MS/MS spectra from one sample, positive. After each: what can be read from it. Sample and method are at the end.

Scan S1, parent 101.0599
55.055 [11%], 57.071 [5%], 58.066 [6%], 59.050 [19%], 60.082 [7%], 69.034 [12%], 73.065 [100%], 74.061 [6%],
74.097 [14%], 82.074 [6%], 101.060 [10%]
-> Tentative composition C5H9O2+. RT 528 s. CE 55.
Structure candidates for C5H8O2 [M+H]+, most likely first: Acetylacetone, CC(=O)CC(C)=O 0.29; none of these 0.71
Annotated peaks: 55.055: C4H7+ (loss of CH2O2); 57.071: C4H9+ (loss of CO2); 59.050: C3H7O+ (loss of C2H2O); 69.034: C4H5O+ (loss of CH4O); 73.065: C4H9O+ (loss of CO); 101.060: C5H9O2+ (precursor)

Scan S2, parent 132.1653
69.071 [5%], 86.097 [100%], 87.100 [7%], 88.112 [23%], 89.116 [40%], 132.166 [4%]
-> No confident match or formula. The spectrum may be mixed. RT 571 s. CE 55.

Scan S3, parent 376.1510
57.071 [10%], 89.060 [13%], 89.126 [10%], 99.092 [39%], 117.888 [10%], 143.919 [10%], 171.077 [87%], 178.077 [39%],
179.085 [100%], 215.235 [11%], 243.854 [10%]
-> The ion is C21H23NNaO4+. This ion alone may not settle the call. RT 563 s. CE 55.

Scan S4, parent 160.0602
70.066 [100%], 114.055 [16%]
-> Tentatively pyrrolidine-1,2-dicarboxylic acid, O=C(O)C1CCCN1C(=O)O (C6H9NO4, [M+H]+). Likely class: Carboxylic acids and derivatives. RT 509 s. CE 55.
Structure candidates for C6H9NO4 [M+H]+, most likely first: pyrrolidine-1,2-dicarboxylic acid, O=C(O)C1CCCN1C(=O)O 0.56; O=COC(=O)OC1CCCN1 (in silico) 0.03; none of these 0.41
Annotated peaks: 70.066: C4H8N+ (loss of C2H2O4); 114.055: C5H8NO2+ (loss of CH2O2)

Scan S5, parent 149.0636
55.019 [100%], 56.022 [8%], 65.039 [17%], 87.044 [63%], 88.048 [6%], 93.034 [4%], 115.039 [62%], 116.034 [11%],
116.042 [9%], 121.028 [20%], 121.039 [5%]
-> Ion C5H10NO4+, likely [M+H]+ of C5H9NO4; structure open. The selected precursor is its M+1 isotope peak. The spectrum may be mixed. RT 517 s. CE 55.

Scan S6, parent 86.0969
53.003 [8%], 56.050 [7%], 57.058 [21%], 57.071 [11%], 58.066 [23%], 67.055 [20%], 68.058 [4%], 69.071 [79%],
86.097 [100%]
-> Mass differences fit NH3 to 69.071, C2H4 to 58.066. RT 564 s. CE 55.

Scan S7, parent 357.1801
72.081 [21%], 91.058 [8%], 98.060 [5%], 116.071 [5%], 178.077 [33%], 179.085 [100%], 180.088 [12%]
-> Tentatively Fmoc-valine, CC(C)C(NC(=O)OCC1c2ccccc2-c2ccccc21)C(=O)O or a related isomer (C20H21NO4, [M+NH4]+). Likely class: Fluorenes. RT 538 s. CE 55.
Structure candidates for C20H21NO4 [M+NH4]+, most likely first: Fmoc-valine, CC(C)C(NC(=O)OCC1c2ccccc2-c2ccccc21)C(=O)O 0.38; Fmoc-Nva-OH, CCCC(NC(=O)OCC1c2ccccc2-c2ccccc21)C(=O)O 0.06; none of these 0.56
Annotated peaks: 72.081: C4H10N+; 98.060: C5H8NO+; 116.071: C5H10NO2+; 178.077: C14H10+•; 179.085: C14H11+

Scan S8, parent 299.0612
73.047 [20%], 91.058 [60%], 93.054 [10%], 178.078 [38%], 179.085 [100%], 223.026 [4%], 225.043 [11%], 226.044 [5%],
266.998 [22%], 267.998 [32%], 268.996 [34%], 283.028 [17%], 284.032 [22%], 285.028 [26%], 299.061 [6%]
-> Fragments with one fitting formula: 93.054 C3H9O3+. Candidate ion formulas, none certain: C13H16ClN2O2S+, score 0.10. RT 505 s. CE 55.

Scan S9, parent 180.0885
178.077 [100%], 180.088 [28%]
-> The ion is C14H11+. The selected precursor is its M+1 isotope peak. RT 513 s. CE 55.

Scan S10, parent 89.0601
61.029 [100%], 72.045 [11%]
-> Ion C4H9O2+, likely [M+H]+ of C4H8O2; structure open. RT 586 s. CE 55.
Structure candidates for C4H8O2 [M+H]+, most likely first: Ethyl acetate, CCOC(C)=O 0.41; 2-methoxy-3-methyloxirane, COC1OC1C 0.05; 2-methyloxetan-2-ol, CC1(O)CCO1 0.04; none of these 0.50
Annotated peaks: 61.029: C2H5O2+ (loss of C2H4)

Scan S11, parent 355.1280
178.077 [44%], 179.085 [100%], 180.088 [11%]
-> Candidate ion formulas, none certain: C17H21F2N2O2S+, score 0.09. RT 551 s. CE 55.

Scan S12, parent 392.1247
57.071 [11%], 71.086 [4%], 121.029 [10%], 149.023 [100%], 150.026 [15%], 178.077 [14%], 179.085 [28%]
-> Tentatively Fmoc-L-leucine, CC(C)CC(NC(=O)OCC1c2ccccc2-c2ccccc21)C(=O)O or a related isomer (C21H23NO4, [M+K]+). This ion alone may not settle the call. RT 568 s. CE 55.
Annotated peaks: 57.071: C4H9+; 71.086: C5H11+; 121.029: C7H5O2+; 149.023: C8H5O3+; 178.077: C14H10+•; 179.085: C14H11+

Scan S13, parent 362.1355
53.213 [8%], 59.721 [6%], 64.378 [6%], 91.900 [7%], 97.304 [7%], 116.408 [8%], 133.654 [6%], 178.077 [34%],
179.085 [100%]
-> Tentative composition C20H21NNaO4+. RT 536 s. CE 55.
Structure candidates for C20H21NO4 [M+Na]+, most likely first: Fmoc-valine, CC(C)C(NC(=O)OCC1c2ccccc2-c2ccccc21)C(=O)O 0.30; Fmoc-Nva-OH, CCCC(NC(=O)OCC1c2ccccc2-c2ccccc21)C(=O)O 0.04; none of these 0.66
Annotated peaks: 178.077: C14H10+•; 179.085: C14H11+

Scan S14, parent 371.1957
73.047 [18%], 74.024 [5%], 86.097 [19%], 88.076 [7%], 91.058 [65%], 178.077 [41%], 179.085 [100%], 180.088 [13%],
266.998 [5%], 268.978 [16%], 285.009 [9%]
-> Tentatively FMOC-L-Isoleucine, CCC(C)C(NC(=O)OCC1c2ccccc2-c2ccccc21)C(=O)O or a related isomer (C21H23NO4, [M+NH4]+). RT 565 s. CE 55.
Structure candidates for C21H23NO4 [M+NH4]+, most likely first: Fmoc-L-leucine, CC(C)CC(NC(=O)OCC1c2ccccc2-c2ccccc21)C(=O)O 0.27; FMOC-L-Isoleucine, CCC(C)C(NC(=O)OCC1c2ccccc2-c2ccccc21)C(=O)O 0.12; Fmoc-Nle-OH, CCCCC(NC(=O)OCC1c2ccccc2-c2ccccc21)C(=O)O 0.04; none of these 0.57
Annotated peaks: 74.024: C2H4NO2+; 86.097: C5H12N+; 88.076: C4H10NO+; 178.077: C14H10+•; 179.085: C14H11+

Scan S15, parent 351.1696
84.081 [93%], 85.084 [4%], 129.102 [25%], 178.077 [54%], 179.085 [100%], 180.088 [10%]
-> Ion C21H23N2O3+, likely [M+H]+ of C21H22N2O3; structure open. Likely class: Fluorenes. RT 506 s. CE 55.
Structure candidates, most likely first: 9H-fluoren-9-ylmethyl N-[(3S)-2-oxoazepan-3-yl]carbamate, O=C(NC1CCCCNC1=O)OCC1c2ccccc2-c2ccccc21 as [M+H]+ 0.43; Fmoc-Lys-OH, NCCCCC(NC(=O)OCC1c2ccccc2-c2ccccc21)C(=O)O as [M+H-H2O]+ 0.16; none of these 0.41
Annotated peaks: 84.081: C5H10N+; 129.102: C6H13N2O+; 178.077: C14H10+•; 179.085: C14H11+

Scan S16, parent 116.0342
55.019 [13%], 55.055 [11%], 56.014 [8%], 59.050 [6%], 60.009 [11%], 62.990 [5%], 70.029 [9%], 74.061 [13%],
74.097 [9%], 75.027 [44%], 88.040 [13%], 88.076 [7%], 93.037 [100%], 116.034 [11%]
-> Tentative composition C4H6NO3+. The call may need more than this one scan. Much of the strong signal is not assigned to this ion. The spectrum may be mixed. RT 547 s. CE 55.

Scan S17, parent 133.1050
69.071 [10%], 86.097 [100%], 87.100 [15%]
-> Ion C6H14NO2+, likely [M+H]+ of C6H13NO2; structure open. The selected precursor is its M+1 isotope peak. RT 566 s. CE 55.

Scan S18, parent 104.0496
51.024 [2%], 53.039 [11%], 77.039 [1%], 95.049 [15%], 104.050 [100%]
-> The ion is C7H6N+. RT 547 s. CE 55.

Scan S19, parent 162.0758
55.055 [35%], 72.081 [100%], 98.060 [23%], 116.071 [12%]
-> Likely 2-(carboxyamino)-3-methylbutanoic acid, CC(C)C(NC(=O)O)C(=O)O (C6H11NO4, [M+H]+). Likely class: Carboxylic acids and derivatives. RT 535 s. CE 55.
Structure candidates for C6H11NO4 [M+H]+, most likely first: 2-(carboxyamino)-3-methylbutanoic acid, CC(C)C(NC(=O)O)C(=O)O 0.71; none of these 0.29
Annotated peaks: 55.055: C4H7+; 72.081: C4H10N+ valine immonium; 98.060: C5H8NO+ (loss of CH2O2 + H2O); 116.071: C5H10NO2+ (loss of CH2O2)

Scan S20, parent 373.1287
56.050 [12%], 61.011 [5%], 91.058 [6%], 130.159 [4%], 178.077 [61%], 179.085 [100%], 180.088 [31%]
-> Not annotated. RT 527 s. CE 55.

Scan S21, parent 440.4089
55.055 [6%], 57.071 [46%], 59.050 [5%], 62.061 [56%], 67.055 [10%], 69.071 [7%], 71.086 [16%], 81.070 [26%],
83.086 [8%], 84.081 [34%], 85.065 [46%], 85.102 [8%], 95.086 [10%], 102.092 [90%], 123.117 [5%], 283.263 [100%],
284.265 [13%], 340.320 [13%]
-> Ion C27H54NO3+, likely [M+H]+ of C27H53NO3; structure open. RT 552 s. CE 55.
Annotated peaks: 55.055: C4H7+; 57.071: C4H9+; 59.050: C3H7O+; 62.061: C2H8NO+; 67.055: C5H7+; 69.071: C5H9+; 71.086: C5H11+; 81.070: C6H9+; 83.086: C6H11+; 84.081: C5H10N+; 85.065: C5H9O+; 85.102: C6H13+; 95.086: C7H11+; 102.092: C5H12NO+; 123.117: C9H15+; 283.263: C18H35O2+

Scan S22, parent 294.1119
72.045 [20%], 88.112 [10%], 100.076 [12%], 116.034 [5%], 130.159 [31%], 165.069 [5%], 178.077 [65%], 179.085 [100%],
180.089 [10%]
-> Tentative composition C18H16NO3+. Likely class: Fluorenes. RT 518 s. CE 55.
Structure candidates, most likely first: 9H-fluoren-9-ylmethyl 2,5-dihydro-1,2-oxazole-3-carboxylate, O=C(OCC1c2ccccc2-c2ccccc21)C1=CCON1 as [M+H]+ 0.06; 3-(9H-fluoren-9-ylmethoxy)pyrrolidine-2,5-dione, O=C1CC(OCC2c3ccccc3-c3ccccc32)C(=O)N1 as [M+H]+ 0.05; O=C(O)CCNC(=O)OCC1c2ccccc2-c2ccccc21 as [M+H-H2O]+ 0.04; 9H-fluoren-9-ylmethyl 3-oxoazetidine-1-carboxylate, O=C1CN(C(=O)OCC2c3ccccc3-c3ccccc32)C1 as [M+H]+ 0.04; none of these 0.81
Annotated peaks: 72.045: C3H6NO+; 116.034: C4H6NO3+; 165.069: C13H9+; 178.077: C14H10+•; 179.085: C14H11+

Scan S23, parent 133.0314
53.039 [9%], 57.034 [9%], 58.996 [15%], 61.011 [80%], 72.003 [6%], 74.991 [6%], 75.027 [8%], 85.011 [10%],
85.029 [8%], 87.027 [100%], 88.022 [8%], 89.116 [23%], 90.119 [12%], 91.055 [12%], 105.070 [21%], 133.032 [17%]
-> Ion C5H9O2S+, likely [M+H]+ of C5H8O2S; structure open. RT 529 s. CE 55.
Structure candidates for C5H8O2S [M+H]+, most likely first: 3-methylsulfanyloxolan-2-one, CSC1CCOC1=O 0.42; none of these 0.58
Annotated peaks: 53.039: C4H5+ (loss of CH4O2S); 57.034: C3H5O+ (loss of C2H4OS); 58.996: C2H3S+ (loss of C3H6O2); 61.011: C2H5S+ (loss of C3H4O2); 74.991: C2H3OS+ (loss of C3H6O); 75.027: C3H7S+ (loss of C2H2O2); 85.011: C4H5S+ (loss of CH4O2); 85.029: C4H5O2+ (loss of CH4S); 87.027: C4H7S+ (loss of CH2O2); 133.032: C5H9O2S+ (precursor)

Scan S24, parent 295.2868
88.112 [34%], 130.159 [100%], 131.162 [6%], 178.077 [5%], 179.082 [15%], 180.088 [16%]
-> Fragments with one fitting formula: 130.159 C8H20N+, 88.112 C5H14N+. RT 514 s. CE 55.

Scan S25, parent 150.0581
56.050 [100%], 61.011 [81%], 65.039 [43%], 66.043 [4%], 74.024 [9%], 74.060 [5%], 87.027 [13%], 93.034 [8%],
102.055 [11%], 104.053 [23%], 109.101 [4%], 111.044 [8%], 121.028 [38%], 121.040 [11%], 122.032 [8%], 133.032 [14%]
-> Tentatively Methionine, CSCCC(N)C(=O)O (C5H11NO2S, [M+H]+). RT 526 s. CE 55.
Structure candidates for C5H11NO2S [M+H]+, most likely first: Methionine, CSCCC(N)C(=O)O 0.54; none of these 0.46
Annotated peaks: 56.050: C3H6N+ (loss of C2H6O2S); 61.011: C2H5S+ (loss of C3H7NO2); 65.039: C5H5+ (loss of H7NO2S); 74.024: C2H4NO2+ (loss of C3H8S); 74.060: C3H8NO+ (loss of C2H4OS); 87.027: C4H7S+ (loss of CH5NO2); 102.055: C4H8NO2+ (loss of CH4S); 104.053: C4H10NS+ (loss of CH2O2); 133.032: C5H9O2S+ (loss of NH3)

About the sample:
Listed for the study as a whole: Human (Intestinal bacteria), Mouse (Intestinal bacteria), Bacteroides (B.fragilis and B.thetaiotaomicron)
MS platform: Thermo Q-Exactive HF
Study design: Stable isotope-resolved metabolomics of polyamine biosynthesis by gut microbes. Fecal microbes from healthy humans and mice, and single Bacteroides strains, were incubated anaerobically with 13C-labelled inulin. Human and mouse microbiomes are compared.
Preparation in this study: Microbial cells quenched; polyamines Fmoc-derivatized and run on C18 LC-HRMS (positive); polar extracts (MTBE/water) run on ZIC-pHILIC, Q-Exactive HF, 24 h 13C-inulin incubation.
Treatment: 13C-labelled inulin tracer
Time: 24 h
Method: Fmoc-derivatization-LC-HRMS
Material: microbial cells
Project: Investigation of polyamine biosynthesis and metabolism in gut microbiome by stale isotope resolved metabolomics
